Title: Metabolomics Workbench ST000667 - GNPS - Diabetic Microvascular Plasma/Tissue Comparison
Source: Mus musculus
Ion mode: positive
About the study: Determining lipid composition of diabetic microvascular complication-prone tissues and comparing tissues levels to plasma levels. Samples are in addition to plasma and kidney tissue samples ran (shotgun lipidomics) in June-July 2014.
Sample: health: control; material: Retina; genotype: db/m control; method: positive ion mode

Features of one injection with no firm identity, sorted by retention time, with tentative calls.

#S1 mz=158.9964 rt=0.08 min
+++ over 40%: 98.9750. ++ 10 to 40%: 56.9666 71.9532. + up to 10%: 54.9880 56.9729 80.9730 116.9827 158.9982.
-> Reads as inorganic or metal-containing ion.

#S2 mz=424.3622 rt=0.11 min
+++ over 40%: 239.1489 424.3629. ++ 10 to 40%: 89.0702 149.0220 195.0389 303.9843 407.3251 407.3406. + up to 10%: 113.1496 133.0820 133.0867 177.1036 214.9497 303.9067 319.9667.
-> Best ion formula, uncertain: C22H50NO6+. The call may need more than this one scan.

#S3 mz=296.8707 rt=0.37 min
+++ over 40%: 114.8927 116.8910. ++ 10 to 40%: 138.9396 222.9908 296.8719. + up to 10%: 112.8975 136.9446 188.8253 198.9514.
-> Reads as inorganic or metal-containing ion.

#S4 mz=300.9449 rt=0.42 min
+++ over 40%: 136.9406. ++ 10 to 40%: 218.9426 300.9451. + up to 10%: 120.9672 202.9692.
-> Reads as inorganic or metal-containing ion.

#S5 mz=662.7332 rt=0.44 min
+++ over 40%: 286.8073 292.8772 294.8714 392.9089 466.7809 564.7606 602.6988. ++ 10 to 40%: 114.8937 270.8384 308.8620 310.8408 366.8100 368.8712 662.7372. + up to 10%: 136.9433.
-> Reads as inorganic or metal-containing ion.

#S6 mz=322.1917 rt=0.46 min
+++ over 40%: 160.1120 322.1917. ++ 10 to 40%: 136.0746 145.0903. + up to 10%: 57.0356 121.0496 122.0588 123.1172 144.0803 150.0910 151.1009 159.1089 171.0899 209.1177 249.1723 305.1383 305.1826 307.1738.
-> Low-mass fragments fit 160.1120 C11H14N+, 144.0803 C10H10N+. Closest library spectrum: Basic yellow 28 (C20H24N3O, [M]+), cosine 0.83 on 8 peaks; too weak to name it.

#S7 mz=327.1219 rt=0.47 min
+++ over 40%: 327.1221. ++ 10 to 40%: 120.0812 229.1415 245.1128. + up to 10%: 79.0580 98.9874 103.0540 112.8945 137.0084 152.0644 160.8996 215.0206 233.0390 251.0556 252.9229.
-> Low-mass fragments fit 120.0812 C8H10N+, 103.0540 C8H7+. Possible markers: 120.0812 (phenylalanine immonium).

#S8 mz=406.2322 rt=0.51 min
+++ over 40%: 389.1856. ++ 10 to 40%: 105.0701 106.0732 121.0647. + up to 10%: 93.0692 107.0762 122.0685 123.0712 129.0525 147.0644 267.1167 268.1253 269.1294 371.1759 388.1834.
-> Low-mass fragments fit 121.0647 C8H9O+, 105.0701 C8H9+.

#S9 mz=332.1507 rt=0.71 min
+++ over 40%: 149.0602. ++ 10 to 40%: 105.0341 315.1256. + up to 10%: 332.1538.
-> [M+NH4]+ of C18H18O5, probably Diethylene glycol dibenzoate, O=C(OCCOCCOC(=O)c1ccccc1)c1ccccc1.
Ranked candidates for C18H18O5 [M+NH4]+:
  Diethylene glycol dibenzoate, O=C(OCCOCCOC(=O)c1ccccc1)c1ccccc1 87%
  other 13%
Fragment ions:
  105.0341 C7H5O+ benzoyl
  149.0602 C9H9O2+ (*CCOC(=O)c1ccccc1)

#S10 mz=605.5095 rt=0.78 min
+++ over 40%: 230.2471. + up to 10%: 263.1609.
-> Candidate ion formulas, none certain: C33H69N2O7+ (score 0.13, explains 72%).

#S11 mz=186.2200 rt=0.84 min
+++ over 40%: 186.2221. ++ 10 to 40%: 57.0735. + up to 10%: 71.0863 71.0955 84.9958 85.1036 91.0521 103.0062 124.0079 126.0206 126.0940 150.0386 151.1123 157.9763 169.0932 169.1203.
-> No confident match or formula.

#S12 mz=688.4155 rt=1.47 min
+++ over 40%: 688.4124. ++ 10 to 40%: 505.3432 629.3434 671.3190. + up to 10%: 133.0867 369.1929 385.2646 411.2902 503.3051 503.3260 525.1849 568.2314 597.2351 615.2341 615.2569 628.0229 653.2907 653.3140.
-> Probably PC 25:1;O2, C33H64NO10P, as [M+Na]+.
Fragment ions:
  411.2902 C23H42NO3P+•
  503.3260 C30H48O4P+
  629.3434 C30H55NaO10P+
  688.4124 C33H64NNaO10P+ precursor

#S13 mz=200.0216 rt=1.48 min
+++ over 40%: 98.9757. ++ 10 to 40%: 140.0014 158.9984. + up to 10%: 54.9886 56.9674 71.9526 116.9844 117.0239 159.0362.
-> Reads as calcium adduct ion (CaC6H10NO4+).

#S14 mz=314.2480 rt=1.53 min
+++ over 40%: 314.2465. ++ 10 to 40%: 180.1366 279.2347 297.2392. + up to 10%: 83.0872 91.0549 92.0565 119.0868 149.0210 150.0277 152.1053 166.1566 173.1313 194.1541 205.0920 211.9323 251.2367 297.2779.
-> Low-mass fragments fit 91.0549 C7H7+. Possible markers: 91.0549 (benzyl or tropylium).

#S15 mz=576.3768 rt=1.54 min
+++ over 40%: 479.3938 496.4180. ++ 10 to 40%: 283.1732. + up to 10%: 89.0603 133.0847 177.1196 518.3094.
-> Best ion formula, uncertain: C26H58NO10S+.
